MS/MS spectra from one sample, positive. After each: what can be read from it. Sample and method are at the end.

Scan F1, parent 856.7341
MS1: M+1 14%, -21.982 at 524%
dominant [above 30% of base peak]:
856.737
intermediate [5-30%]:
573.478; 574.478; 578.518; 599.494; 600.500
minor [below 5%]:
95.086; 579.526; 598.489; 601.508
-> Tentative composition C52H99NNaO6+. Another ion of the same compound would help confirm this. (p = 0.83). Eluted at 20.6 min. Energy setting: 27.5.
Fragment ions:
95.086 C7H11+
578.518 C36H68NO4+
600.500 C36H67NNaO4+
856.737 C52H99NNaO6+ precursor

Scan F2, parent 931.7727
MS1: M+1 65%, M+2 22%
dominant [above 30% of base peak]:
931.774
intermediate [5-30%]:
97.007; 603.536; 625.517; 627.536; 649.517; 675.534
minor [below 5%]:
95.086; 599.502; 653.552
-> Tentative composition C59H104NaO6+. Eluted at 21.0 min. Energy setting: 27.5.
Fragment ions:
95.086 C7H11+
599.502 C37H68NaO4+
625.517 C39H70NaO4+
649.517 C41H70NaO4+
675.534 C43H72NaO4+
931.774 C59H104NaO6+ precursor

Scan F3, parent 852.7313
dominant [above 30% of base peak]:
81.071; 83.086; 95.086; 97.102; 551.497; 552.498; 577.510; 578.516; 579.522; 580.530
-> By mass alone: 97.102 C7H13+, 95.086 C7H11+, 83.086 C6H11+, 81.071 C6H9+. No formula scored well. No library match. Eluted at 20.8 min. Energy setting: 27.5.

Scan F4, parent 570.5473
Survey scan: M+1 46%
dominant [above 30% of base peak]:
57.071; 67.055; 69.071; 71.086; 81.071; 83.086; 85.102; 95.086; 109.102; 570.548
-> Tentative composition C35H72NO4+. The call may need more than this one scan. (p = 0.78). Eluted at 20.7 min. Energy setting: 27.5.
Fragment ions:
57.071 C4H9+
67.055 C5H7+
69.071 C5H9+
71.086 C5H11+
81.071 C6H9+
83.086 C6H11+
85.102 C6H13+
95.086 C7H11+
109.102 C8H13+
570.548 C35H72NO4+ precursor

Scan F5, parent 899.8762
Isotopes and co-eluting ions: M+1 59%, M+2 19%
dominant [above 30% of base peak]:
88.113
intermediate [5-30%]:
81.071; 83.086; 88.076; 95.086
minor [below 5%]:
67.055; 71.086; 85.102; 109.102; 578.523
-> By mass alone: 95.086 C7H11+, 88.113 C5H14N+, 88.076 C4H10NO+, 83.086 C6H11+, 81.071 C6H9+. No formula scored well. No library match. Eluted at 20.8 min. Energy setting: 27.5.

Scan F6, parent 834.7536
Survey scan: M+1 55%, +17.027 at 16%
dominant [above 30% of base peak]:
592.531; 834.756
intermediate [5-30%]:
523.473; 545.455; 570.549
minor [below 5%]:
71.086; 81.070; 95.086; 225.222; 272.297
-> Tentative composition C52H100NO6+. (p = 0.58). Eluted at 20.8 min. Energy setting: 27.5.
Fragment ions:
71.086 C5H11+
81.070 C6H9+
95.086 C7H11+
225.222 C15H29O+
523.473 C33H63O4+
570.549 C35H72NO4+
592.531 C37H70NO4+
834.756 C52H100NO6+ precursor

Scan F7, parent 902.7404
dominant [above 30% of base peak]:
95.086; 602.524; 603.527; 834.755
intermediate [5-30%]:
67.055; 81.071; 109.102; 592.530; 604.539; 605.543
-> Tentative composition C53H101NNaO8+. Another ion of the same compound would help confirm this. (p = 0.80) The spectrum may be mixed. Eluted at 20.7 min. Energy setting: 27.5.
Fragment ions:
67.055 C5H7+
81.071 C6H9+
95.086 C7H11+
109.102 C8H13+
592.530 C35H71NNaO4+

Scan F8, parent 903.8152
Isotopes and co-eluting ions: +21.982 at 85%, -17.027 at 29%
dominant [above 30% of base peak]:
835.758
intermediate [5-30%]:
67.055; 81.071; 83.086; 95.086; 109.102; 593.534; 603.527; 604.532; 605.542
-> By mass alone: 109.102 C8H13+, 95.086 C7H11+, 83.086 C6H11+, 81.071 C6H9+. No formula scored well. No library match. Eluted at 20.7 min. Energy setting: 27.5.

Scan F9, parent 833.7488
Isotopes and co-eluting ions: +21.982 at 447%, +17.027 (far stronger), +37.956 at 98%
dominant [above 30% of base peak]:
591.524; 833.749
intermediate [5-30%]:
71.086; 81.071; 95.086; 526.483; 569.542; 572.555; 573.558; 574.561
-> By mass alone: 95.086 C7H11+, 81.071 C6H9+, 71.086 C5H11+. No formula scored well. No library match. Eluted at 20.7 min. Energy setting: 27.5.

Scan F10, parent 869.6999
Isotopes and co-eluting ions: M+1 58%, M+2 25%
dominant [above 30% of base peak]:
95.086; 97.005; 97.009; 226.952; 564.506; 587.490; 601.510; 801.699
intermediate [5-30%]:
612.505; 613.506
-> Composition C53H98KO6+; not identified further. Another ion of the same compound would help confirm this. Eluted at 21.0 min. Energy setting: 27.5.

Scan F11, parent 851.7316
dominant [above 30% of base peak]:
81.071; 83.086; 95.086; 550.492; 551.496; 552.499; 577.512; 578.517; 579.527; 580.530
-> By mass alone: 95.086 C7H11+, 83.086 C6H11+, 81.071 C6H9+. No formula scored well. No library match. The spectrum may be mixed. Eluted at 20.7 min. Energy setting: 27.5.

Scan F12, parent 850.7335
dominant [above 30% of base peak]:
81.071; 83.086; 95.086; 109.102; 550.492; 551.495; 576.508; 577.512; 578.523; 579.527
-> By mass alone: 109.102 C8H13+, 95.086 C7H11+, 83.086 C6H11+, 81.071 C6H9+. No formula scored well. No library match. The spectrum may be mixed. Eluted at 20.6 min. Energy setting: 27.5.

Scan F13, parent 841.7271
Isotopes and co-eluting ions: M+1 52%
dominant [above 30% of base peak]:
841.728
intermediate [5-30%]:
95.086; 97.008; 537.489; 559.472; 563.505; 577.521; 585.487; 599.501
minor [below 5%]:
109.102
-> Ion C52H98NaO6+, likely [M+Na]+ of C52H98O6; structure open. Likely class: Glycerolipids. (p = 0.89). Eluted at 21.2 min. Energy setting: 27.5.
Fragment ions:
95.086 C7H11+
109.102 C8H13+
537.489 C34H65O4+
559.472 C34H64NaO4+
563.505 C36H67O4+
577.521 C37H69O4+
585.487 C36H66NaO4+
599.501 C37H68NaO4+
841.728 C52H98NaO6+ precursor

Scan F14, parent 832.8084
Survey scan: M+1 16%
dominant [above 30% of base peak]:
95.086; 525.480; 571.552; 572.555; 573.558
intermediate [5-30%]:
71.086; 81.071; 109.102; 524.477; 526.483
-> By mass alone: 109.102 C8H13+, 95.086 C7H11+, 81.071 C6H9+. No formula scored well. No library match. Eluted at 20.8 min. Energy setting: 27.5.

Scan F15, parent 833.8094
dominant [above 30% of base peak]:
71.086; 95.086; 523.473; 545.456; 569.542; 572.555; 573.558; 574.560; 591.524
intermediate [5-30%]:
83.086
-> By mass alone: 95.086 C7H11+, 83.086 C6H11+. No formula scored well. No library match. The spectrum may be mixed. Eluted at 20.7 min. Energy setting: 27.5.

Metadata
Organism or sample type: Homo sapiens
Acquired on: Thermo Q Exactive Orbitrap
Treatment: adipogenic differentiation cocktail
Strain: TERT-hWA
Material: Adipocyte spheroids
Method: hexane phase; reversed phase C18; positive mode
Extract: hexane phase
Time: day 6
Dataset: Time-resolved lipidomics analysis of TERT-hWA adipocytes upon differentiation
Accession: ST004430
